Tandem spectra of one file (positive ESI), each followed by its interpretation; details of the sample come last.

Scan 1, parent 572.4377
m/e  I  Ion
87.0807  158  C5H11O+
89.0599  659  C4H9O2+
101.0599  142  C5H9O2+
101.0963  273  C6H13O+
103.0755  899  C5H11O2+
115.0755  96  C6H11O2+
115.1120  282  C7H15O+
131.1069  188  C7H15O2+
133.0860  114
145.1225  263  C8H17O2+
147.1018  127  C7H15O3+
159.1383  1000  C9H19O2+
203.1646  169  C11H23O3+
217.1799  82  C12H25O3+
ID: Likely formula C28H58O10 ([M+NH4]+, ion C28H62NO10+). Likely class: Organooxygen compounds. Estimated probability 0.81. Retention time: 9.7 min.

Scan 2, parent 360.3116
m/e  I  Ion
88.0759  453  C4H10NO+
106.0865  1000  C4H12NO2+
281.2481  109  C18H33O2+ (C2H9NO2 lost)
342.3010  427  C20H40NO3+ (H2O lost)
ID: [M+H]+ of C20H41NO4; a weak lead is 16-hydroxy-N,N-bis(2-hydroxyethyl)hexadecanamide, O=C(CCCCCCCCCCCCCCCO)N(CCO)CCO or something close to it. Likely class: Fatty Acyls. Estimated probability 0.52. Retention time: 9.5 min.
Structure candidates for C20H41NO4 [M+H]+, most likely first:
52% 16-hydroxy-N,N-bis(2-hydroxyethyl)hexadecanamide, O=C(CCCCCCCCCCCCCCCO)N(CCO)CCO
48% other

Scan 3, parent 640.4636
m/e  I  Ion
83.0857  127  C6H11+
87.0443  633  C4H7O2+
89.0599  694  C4H9O2+
93.0700  182  C7H9+
107.0857  294  C8H11+
121.1014  241  C9H13+
133.0861  563
135.1170  1000  C10H15+
149.1327  126  C11H17+
177.1125  178  C8H17O4+
191.1795  292  C14H23+
195.1230  167  C8H19O5+
239.1494  261  C10H23O6+
283.1756  246  C12H27O7+
ID: Tentative composition C32H66NO11+. This spectrum alone may not be enough to confirm it. Estimated probability 0.79. Retention time: 9.7 min.

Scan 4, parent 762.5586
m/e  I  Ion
87.0443  149  C4H7O2+
87.0807  185  C5H11O+
89.0599  1000  C4H9O2+
101.0599  110  C5H9O2+
101.0963  306  C6H13O+
103.0755  649  C5H11O2+
115.1119  219  C7H15O+
131.1069  170  C7H15O2+
133.0861  280
145.1225  238  C8H17O2+
147.1019  134  C7H15O3+
159.1382  738  C9H19O2+
203.1648  165  C11H23O3+
230.2483  115  C14H32NO+
ID: Tentative composition C37H80NO14+. Estimated probability 0.78. Retention time: 9.9 min.

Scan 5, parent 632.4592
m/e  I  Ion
87.0442  98  C4H7O2+
89.0599  1000  C4H9O2+
113.1321  39
117.0548  39
117.0911  85  C6H13O2+
131.0704  112  C6H11O3+
132.0738  32
133.0861  548
157.1589  35
177.1124  181  C8H17O4+
201.1851  91  C12H25O2+
245.2119  47  C14H29O3+
615.4310  30
632.4650  37  C30H66NO12+ (precursor)
ID: [M+NH4]+ of C30H62O12; best candidate, uncertain: CCCCCCCCOCCOCCOCCOCCOCCOCCOCCOCCOCCOCCOCCO. Likely class: Organooxygen compounds. Estimated probability 0.59. Retention time: 9.6 min.
Structure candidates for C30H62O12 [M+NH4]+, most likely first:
59% CCCCCCCCOCCOCCOCCOCCOCCOCCOCCOCCOCCOCCOCCO
41% other

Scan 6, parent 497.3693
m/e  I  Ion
81.0702  333  C6H9+
89.0599  1000  C4H9O2+
93.0702  198  C7H9+
95.0859  338  C7H11+
101.0599  190  C5H9O2+
103.0756  388  C5H11O2+
107.0857  238  C8H11+
115.1120  435  C7H15O+
117.0913  217  C6H13O2+
119.0857  225  C9H11+
121.1015  205  C9H13+
133.0863  622
133.1012  208
173.1538  308  C10H21O2+
ID: Tentative composition C25H53O9+. Estimated probability 0.75. Retention time: 9.5 min.

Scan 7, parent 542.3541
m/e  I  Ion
86.0966  37
87.0442  89  C4H7O2+
89.0599  145  C4H9O2+
104.1072  123
131.0705  369  C6H11O3+
133.0861  112
145.0861  1000  C7H13O3+
151.0967  32
177.1125  31
184.0736  152  C9H12O4+•
195.1228  31
327.2017  61  C14H31O8+
542.3475  32
ID: Likely formula C25H48O11 ([M+NH4]+, ion C25H52NO11+). Estimated probability 0.87. Retention time: 9.8 min.

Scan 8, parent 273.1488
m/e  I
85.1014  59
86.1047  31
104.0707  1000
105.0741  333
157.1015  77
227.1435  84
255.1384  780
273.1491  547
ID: Likely formula C17H20O3 ([M+H]+, ion C17H21O3+). Retention time: 9.4 min.

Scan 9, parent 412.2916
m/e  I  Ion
87.0443  64  C4H7O2+
89.0599  1000  C4H9O2+
101.0963  86  C6H13O+
103.0755  267  C5H11O2+
115.1120  812  C7H15O+
117.0548  149  C5H9O3+
117.0912  214  C6H13O2+
131.1069  153  C7H15O2+
147.1018  426  C7H15O3+
159.1383  215  C9H19O2+
173.1540  823  C10H21O2+
205.1438  214  C10H21O4+
223.1545  94  C10H23O5+
395.3013  190
ID: Tentative composition C19H42NO8+. Estimated probability 0.63. Retention time: 8.9 min.

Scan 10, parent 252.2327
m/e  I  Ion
86.0603  63  C4H8NO+
98.0602  1000  C5H8NO+
98.9844  50
117.0548  74
210.1210  102
252.2326  385  C16H30NO+ (precursor)
ID: Likely formula C16H29NO ([M+H]+, ion C16H30NO+). Estimated probability 0.74. Retention time: 9.3 min.

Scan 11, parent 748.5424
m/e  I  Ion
87.0442  164  C4H7O2+
87.0806  119  C5H11O+
89.0599  1000  C4H9O2+
101.0598  122  C5H9O2+
101.0962  104  C6H13O+
103.0755  674  C5H11O2+
115.1119  343  C7H15O+
131.0706  94  C6H11O3+
131.1068  145  C7H15O2+
133.0861  491
145.1226  104  C8H17O2+
147.1017  136  C7H15O3+
159.1382  791  C9H19O2+
177.1125  127  C8H17O4+
ID: Likely formula C36H74O14 ([M+NH4]+, ion C36H78NO14+). Estimated probability 0.80. Retention time: 9.6 min.

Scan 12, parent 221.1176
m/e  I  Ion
91.0544  317  C7H7+
95.0856  148  C7H11+
105.0701  323  C8H9+
107.0857  147  C8H11+
119.0858  306  C9H11+
133.1013  355
147.0806  163  C10H11O+ (C3H6O2 lost)
147.1170  315  C11H15+ (C2H2O3 lost)
161.0964  1000  C11H13O+ (C2H4O2 lost)
161.1326  310
175.1484  202
179.0705  939  C10H11O3+ (C3H6 lost)
203.1798  149
221.1174  810  C13H17O3+ (precursor)
ID: The ion is C13H17O3+. This scan alone may not settle the call. Estimated probability 0.98. Retention time: 9.5 min.

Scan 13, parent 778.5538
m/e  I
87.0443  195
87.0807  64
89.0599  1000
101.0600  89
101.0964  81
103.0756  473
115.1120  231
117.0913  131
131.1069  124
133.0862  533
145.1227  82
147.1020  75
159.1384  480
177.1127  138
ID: Low-mass fragments fit 159.1384 C9H19O2+, 147.1020 C7H15O3+, 145.1227 C8H17O2+, 131.1069 C7H15O2+, 117.0913 C6H13O2+, 115.1120 C7H15O+, 103.0756 C5H11O2+, 101.0964 C6H13O+, 101.0600 C5H9O2+, 89.0599 C4H9O2+, 87.0807 C5H11O+, 87.0443 C4H7O2+. Commonly read as 89.0599 (polyethylene glycol unit), though other structures fit. No formula scored well. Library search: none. Retention time: 9.2 min.

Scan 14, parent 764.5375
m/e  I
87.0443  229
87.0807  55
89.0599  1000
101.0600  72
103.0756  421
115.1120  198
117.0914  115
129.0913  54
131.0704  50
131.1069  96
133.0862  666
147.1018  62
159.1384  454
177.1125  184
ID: Low-mass fragments fit 159.1384 C9H19O2+, 147.1018 C7H15O3+, 131.1069 C7H15O2+, 129.0913 C7H13O2+, 117.0914 C6H13O2+, 115.1120 C7H15O+, 103.0756 C5H11O2+, 101.0600 C5H9O2+, 89.0599 C4H9O2+, 87.0807 C5H11O+, 87.0443 C4H7O2+. Commonly read as 89.0599 (polyethylene glycol unit), though other structures fit. No formula scored well. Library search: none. Retention time: 8.8 min.

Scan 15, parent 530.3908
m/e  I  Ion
87.0444  71  C4H7O2+
89.0600  1000  C4H9O2+
98.9844  97
99.1170  62  C7H15+
117.0913  78  C6H13O2+
131.0705  36
133.0862  553
143.1435  66  C9H19O+
177.1126  183  C8H17O4+
187.1696  114  C11H23O2+
221.1391  32
231.1959  77  C13H27O3+
513.3641  85  C25H53O10+ (NH3 lost)
ID: [M+NH4]+ of C25H52O10; best candidate, uncertain: CCCCCCCOCCOCCOCCOCCOCCOCCOCCOCCOCCO. Likely class: Organooxygen compounds. Estimated probability 0.62. Retention time: 9.0 min.
Structure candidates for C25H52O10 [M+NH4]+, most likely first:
62% CCCCCCCOCCOCCOCCOCCOCCOCCOCCOCCOCCO
38% other

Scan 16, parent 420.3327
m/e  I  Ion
83.0858  161  C6H11+
89.0599  332
93.0700  113  C7H9+
95.0856  142  C7H11+
107.0857  252  C8H11+
109.1014  122  C8H13+
121.1014  252  C9H13+
133.0861  156
135.1170  1000  C10H15+
149.1327  110  C11H17+
151.0967  487  C6H15O4+
191.1797  327  C14H23+
195.1230  188  C8H19O5+
242.2481  110  C15H32NO+
ID: Likely formula C22H42O6 ([M+NH4]+, ion C22H46NO6+). Estimated probability 0.89. Retention time: 9.7 min.

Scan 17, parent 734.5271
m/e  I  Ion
87.0443  159  C4H7O2+
87.0806  84  C5H11O+
89.0599  1000  C4H9O2+
101.0599  97  C5H9O2+
101.0962  78  C6H13O+
103.0755  546  C5H11O2+
115.1120  282  C7H15O+
117.0912  111  C6H13O2+
131.1069  151  C7H15O2+
133.0861  509
145.1226  79  C8H17O2+
147.1017  106  C7H15O3+
159.1383  567  C9H19O2+
177.1125  140  C8H17O4+
ID: Tentative composition C35H76NO14+. Likely class: Organooxygen compounds. Estimated probability 0.78. Retention time: 9.2 min.

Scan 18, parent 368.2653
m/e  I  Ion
87.0807  104  C5H11O+
89.0599  117  C4H9O2+
101.0600  77  C5H9O2+
103.0756  1000  C5H11O2+
115.1120  802  C7H15O+
117.0548  87  C5H9O3+
117.0912  135  C6H13O2+
131.0705  165  C6H11O3+
145.1226  108  C8H17O2+
159.1383  625  C9H19O2+
161.1175  220  C8H17O3+
173.1540  431  C10H21O2+
219.1595  83  C11H23O4+
351.2748  326
ID: Likely formula C17H34O7 ([M+NH4]+, ion C17H38NO7+). Estimated probability 0.89. Retention time: 9.0 min.

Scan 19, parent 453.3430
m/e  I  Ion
81.0702  72  C6H9+
87.0807  152  C5H11O+
89.0599  274  C4H9O2+
95.0857  84  C7H11+
101.0599  124  C5H9O2+
101.0963  148  C6H13O+
103.0755  1000  C5H11O2+
115.1120  234  C7H15O+
117.0911  91  C6H13O2+
127.0756  158  C7H11O2+
131.1071  88  C7H15O2+
145.1225  115  C8H17O2+
159.1383  647  C9H19O2+
161.1176  70  C8H17O3+
ID: Tentative composition C23H49O8+. Estimated probability 0.56. Retention time: 9.4 min.

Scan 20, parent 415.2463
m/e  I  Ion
81.0703  284  C6H9+
83.0859  366  C6H11+
89.0600  227  C4H9O2+
98.9844  491  H4O4P+
101.0963  509  C6H13O+
125.0000  260  C2H6O4P+
143.0108  873  C2H8O5P+
197.0581  187  C6H14O5P+
199.0735  1000  C6H16O5P+
243.0999  834  C8H20O6P+
297.1475  469  C12H26O6P+
299.1625  248  C12H28O6P+
343.1891  169  C14H32O7P+ (C4H8O lost)
397.2390  191
ID: [M+H]+ of C18H39O8P; best candidate, uncertain: bis(2-butoxyethyl) 2-(3-hydroxybutoxy)ethyl phosphate, CCCCOCCOP(=O)(OCCOCCCC)OCCOCCC(C)O. Likely class: Organic phosphoric acids and derivatives. Estimated probability 0.56. Retention time: 9.1 min.
Structure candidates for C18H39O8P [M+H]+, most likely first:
56% bis(2-butoxyethyl) 2-(3-hydroxybutoxy)ethyl phosphate, CCCCOCCOP(=O)(OCCOCCCC)OCCOCCC(C)O
10% bis(2-butoxyethyl) 2-(4-hydroxybutoxy)ethyl phosphate, CCCCOCCOP(=O)(OCCOCCCC)OCCOCCCCO
5% bis(2-butoxyethyl) 2-(1-hydroxybutoxy)ethyl phosphate, CCCCOCCOP(=O)(OCCOCCCC)OCCOC(O)CCC
4% bis(2-butoxyethyl) 2-(2-hydroxybutoxy)ethyl phosphate, CCCCOCCOP(=O)(OCCOCCCC)OCCOCC(O)CC (in silico)
25% other

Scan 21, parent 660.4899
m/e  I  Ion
87.0443  137  C4H7O2+
87.0806  164  C5H11O+
89.0599  964  C4H9O2+
101.0599  162  C5H9O2+
103.0755  875  C5H11O2+
115.1119  516  C7H15O+
117.0912  129  C6H13O2+
131.1069  167  C7H15O2+
133.0860  466
145.1225  135  C8H17O2+
147.1017  214  C7H15O3+
159.1382  1000  C9H19O2+
173.1539  191  C10H21O2+
200.2375  139  C13H30N+
ID: [M+NH4]+ of C32H66O12; a weak lead is CCCCCCCCOCCCCOCCOCCOCCOCCOCCOCCOCCOCCOCCOCCO or something close to it. Likely class: Organooxygen compounds. Estimated probability 0.51. Retention time: 9.7 min.

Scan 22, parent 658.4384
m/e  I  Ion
87.0442  42  C4H7O2+
103.0755  139  C5H11O2+
117.0912  80  C6H13O2+
131.0705  1000  C6H11O3+
145.0862  359  C7H13O3+
189.1125  46  C9H17O4+
ID: Likely formula C31H60O13 ([M+NH4]+, ion C31H64NO13+). Likely class: Carboxylic acids and derivatives. Estimated probability 0.86. Retention time: 9.9 min.

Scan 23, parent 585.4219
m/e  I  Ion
87.0443  138  C4H7O2+
87.0807  146  C5H11O+
89.0599  1000  C4H9O2+
101.0599  173  C5H9O2+
101.0963  130  C6H13O+
103.0756  997  C5H11O2+
115.1120  279  C7H15O+
117.0912  91  C6H13O2+
129.0912  51  C7H13O2+
131.1071  170  C7H15O2+
133.0862  287
145.1225  108  C8H17O2+
147.1017  161  C7H15O3+
159.1383  723  C9H19O2+
ID: Tentative composition C29H61O11+. Estimated probability 0.53. Retention time: 9.3 min.

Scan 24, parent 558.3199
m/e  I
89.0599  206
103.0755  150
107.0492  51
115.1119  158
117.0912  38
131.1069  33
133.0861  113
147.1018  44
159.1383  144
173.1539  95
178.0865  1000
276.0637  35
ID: Formula candidates: C28H49NO8P+, score 0.80. Top candidate: [M+H]+ of C28H48NO8P. Under C28H49NO8P+: peaks explained: 178.0865 C10H12NO2+, 173.1539 C10H21O2+, 159.1383 C9H19O2+, 147.1018 C7H15O3+, 115.1119 C7H15O+, 107.0492 C7H7O+, 103.0755 C5H11O2+. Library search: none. Retention time: 9.4 min.

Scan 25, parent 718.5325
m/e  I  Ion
87.0443  105  C4H7O2+
87.0807  191  C5H11O+
89.0599  1000  C4H9O2+
101.0600  129  C5H9O2+
101.0963  376  C6H13O+
103.0756  637  C5H11O2+
115.1120  181  C7H15O+
131.1070  203  C7H15O2+
133.0862  179
145.1226  361  C8H17O2+
147.1019  122  C7H15O3+
159.1383  787  C9H19O2+
189.1488  106  C10H21O3+
203.1646  215  C11H23O3+
ID: [M+NH4]+ of C35H72O13; a weak lead is CCCCCCCCCCCOCCOCCOCCOCCOCCOCCOCCOCCOCCOCCOCCOCCO or something close to it. Likely class: Organooxygen compounds. Estimated probability 0.51. Retention time: 9.9 min.

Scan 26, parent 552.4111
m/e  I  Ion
83.0858  143  C6H11+
89.0599  710  C4H9O2+
93.0700  151  C7H9+
95.0856  168  C7H11+
107.0856  296  C8H11+
121.1013  252  C9H13+
133.0861  544
135.1169  1000  C10H15+
177.1124  135  C8H17O4+
191.1796  324  C14H23+
195.1229  300  C8H19O5+
239.1492  245  C10H23O6+
283.1756  136  C12H27O7+
327.2017  230  C14H31O8+
ID: Tentative composition C28H58NO9+. Estimated probability 0.64. Retention time: 9.7 min.

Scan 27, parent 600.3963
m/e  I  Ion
103.0755  148  C5H11O2+
117.0911  68  C6H13O2+
131.0704  1000  C6H11O3+
145.0861  252  C7H13O3+
189.1124  46  C9H17O4+
ID: Likely formula C28H54O12 ([M+NH4]+, ion C28H58NO12+). Estimated probability 0.87. Retention time: 9.6 min.

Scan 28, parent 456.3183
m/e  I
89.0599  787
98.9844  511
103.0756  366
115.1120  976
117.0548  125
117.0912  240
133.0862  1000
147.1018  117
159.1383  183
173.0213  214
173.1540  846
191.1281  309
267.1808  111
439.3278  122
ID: Low-mass fragments fit 173.1540 C10H21O2+, 159.1383 C9H19O2+, 147.1018 C7H15O3+, 117.0912 C6H13O2+, 117.0548 C5H9O3+, 115.1120 C7H15O+, 103.0756 C5H11O2+, 89.0599 C4H9O2+. Commonly read as 89.0599 (polyethylene glycol unit), though other structures fit. No formula scored well. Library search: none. Retention time: 8.9 min.

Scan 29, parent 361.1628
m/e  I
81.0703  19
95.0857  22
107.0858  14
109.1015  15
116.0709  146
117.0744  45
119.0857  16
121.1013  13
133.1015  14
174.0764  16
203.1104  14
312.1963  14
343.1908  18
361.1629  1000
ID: The ion is C18H26NaO6+. This ion alone may not settle the call. Retention time: 8.8 min.

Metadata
Source given for the study: environmental samples
Acquired on: Q Exactive
Material: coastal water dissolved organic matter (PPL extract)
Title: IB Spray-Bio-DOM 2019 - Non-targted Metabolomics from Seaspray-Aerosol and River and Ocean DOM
